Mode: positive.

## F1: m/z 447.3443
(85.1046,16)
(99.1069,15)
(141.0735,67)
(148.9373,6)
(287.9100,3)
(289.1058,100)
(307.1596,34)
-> Best ion formula, uncertain: C28H47O4+. Some main peaks are unassigned, so the spectrum may be mixed. RT 79.2 min.

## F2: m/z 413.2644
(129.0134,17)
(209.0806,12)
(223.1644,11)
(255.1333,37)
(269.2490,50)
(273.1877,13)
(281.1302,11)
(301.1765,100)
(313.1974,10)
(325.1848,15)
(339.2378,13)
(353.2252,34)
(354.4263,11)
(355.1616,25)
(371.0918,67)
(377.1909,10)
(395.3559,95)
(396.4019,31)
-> Best ion formula, uncertain: C24H38NaO4+. RT 79.9 min.

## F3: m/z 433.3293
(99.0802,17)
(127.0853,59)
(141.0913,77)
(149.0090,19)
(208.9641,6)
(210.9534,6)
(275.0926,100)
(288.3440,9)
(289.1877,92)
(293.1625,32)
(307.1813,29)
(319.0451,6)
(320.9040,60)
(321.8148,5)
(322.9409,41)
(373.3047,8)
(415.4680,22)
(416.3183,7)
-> Best ion formula, uncertain: C27H45O4+. Some main peaks are unassigned, so the spectrum may be mixed. RT 86.6 min.

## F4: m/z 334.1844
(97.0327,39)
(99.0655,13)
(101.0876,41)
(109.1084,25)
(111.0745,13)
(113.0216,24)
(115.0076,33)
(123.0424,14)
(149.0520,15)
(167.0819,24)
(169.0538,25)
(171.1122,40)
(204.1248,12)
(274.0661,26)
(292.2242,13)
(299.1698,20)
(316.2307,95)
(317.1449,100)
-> Low-mass fragments fit 171.1122 C8H15N2O2+, 99.0655 C3H7N4+. No confident formula. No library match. RT 78.9 min.

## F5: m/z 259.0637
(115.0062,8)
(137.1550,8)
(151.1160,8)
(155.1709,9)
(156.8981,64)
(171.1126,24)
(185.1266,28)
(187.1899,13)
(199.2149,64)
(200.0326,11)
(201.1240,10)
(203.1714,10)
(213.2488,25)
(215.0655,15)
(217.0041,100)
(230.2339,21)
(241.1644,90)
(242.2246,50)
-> No confident formula. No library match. RT 85.8 min.

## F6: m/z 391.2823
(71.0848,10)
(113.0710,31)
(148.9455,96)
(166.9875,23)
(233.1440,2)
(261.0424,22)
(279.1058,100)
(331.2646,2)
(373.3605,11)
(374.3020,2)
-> Low-mass fragments fit 113.0710 C5H9N2O+, 71.0848 C5H11+. No confident formula. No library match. RT 81.5 min.

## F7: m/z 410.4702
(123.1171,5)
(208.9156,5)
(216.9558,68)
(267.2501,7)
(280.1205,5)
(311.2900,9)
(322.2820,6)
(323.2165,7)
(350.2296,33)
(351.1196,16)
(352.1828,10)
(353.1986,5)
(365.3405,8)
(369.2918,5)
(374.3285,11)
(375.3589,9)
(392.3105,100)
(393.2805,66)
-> Best ion formula, uncertain: C28H60N+. Some main peaks are unassigned, so the spectrum may be mixed. RT 80.6 min.

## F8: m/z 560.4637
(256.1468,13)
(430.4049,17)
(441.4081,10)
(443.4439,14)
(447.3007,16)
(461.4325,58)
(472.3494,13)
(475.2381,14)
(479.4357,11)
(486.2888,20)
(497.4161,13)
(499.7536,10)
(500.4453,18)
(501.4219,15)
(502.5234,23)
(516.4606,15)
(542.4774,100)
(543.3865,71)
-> Best ion formula, uncertain: C35H62NO4+. This scan alone may not settle the call. RT 85.6 min.

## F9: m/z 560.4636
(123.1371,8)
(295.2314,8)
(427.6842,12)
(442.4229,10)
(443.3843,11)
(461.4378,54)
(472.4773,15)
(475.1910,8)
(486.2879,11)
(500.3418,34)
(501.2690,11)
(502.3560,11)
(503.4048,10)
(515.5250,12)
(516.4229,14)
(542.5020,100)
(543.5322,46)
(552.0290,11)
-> Best ion formula, uncertain: C35H62NO4+. This scan alone may not settle the call. Some main peaks are unassigned, so the spectrum may be mixed. RT 84.6 min.

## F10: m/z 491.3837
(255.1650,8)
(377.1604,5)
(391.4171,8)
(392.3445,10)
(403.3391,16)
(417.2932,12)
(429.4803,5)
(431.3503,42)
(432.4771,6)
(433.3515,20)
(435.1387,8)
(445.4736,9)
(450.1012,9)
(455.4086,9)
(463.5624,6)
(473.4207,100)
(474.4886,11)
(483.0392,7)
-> Best ion formula, uncertain: C29H51N2O4+. This scan alone may not settle the call. Some main peaks are unassigned, so the spectrum may be mixed. RT 86.0 min.

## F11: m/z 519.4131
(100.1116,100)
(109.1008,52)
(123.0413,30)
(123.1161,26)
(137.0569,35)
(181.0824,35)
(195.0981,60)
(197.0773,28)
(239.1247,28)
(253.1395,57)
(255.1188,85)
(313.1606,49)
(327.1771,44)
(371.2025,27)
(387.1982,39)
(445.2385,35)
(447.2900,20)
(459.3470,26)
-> Low-mass fragments fit 123.1161 C9H15+, 109.1008 C8H13+, 100.1116 C6H14N+. No confident formula. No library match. RT 89.8 min.

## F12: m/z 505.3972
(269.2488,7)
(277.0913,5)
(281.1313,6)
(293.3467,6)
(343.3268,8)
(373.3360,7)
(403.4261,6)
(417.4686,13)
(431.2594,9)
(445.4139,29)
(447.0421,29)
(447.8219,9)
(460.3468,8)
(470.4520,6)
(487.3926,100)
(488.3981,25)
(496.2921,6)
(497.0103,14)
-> Best ion formula, uncertain: C30H53N2O4+. RT 86.1 min.

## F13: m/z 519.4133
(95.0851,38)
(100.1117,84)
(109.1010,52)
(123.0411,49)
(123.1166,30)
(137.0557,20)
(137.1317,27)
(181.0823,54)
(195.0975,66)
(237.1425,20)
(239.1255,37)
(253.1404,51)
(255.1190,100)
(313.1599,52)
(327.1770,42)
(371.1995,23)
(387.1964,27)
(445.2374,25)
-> Low-mass fragments fit 137.1317 C10H17+, 123.1166 C9H15+, 109.1010 C8H13+, 100.1117 C6H14N+, 95.0851 C7H11+. No confident formula. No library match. RT 86.7 min.

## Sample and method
Species: Mus musculus
MS platform: LTQ Orbitrap Velos Pro
This injection: material: lung; method: lipidomics LC-MS/MS positive mode, LTQ Orbitrap Velos Pro; time: 7 days
Title: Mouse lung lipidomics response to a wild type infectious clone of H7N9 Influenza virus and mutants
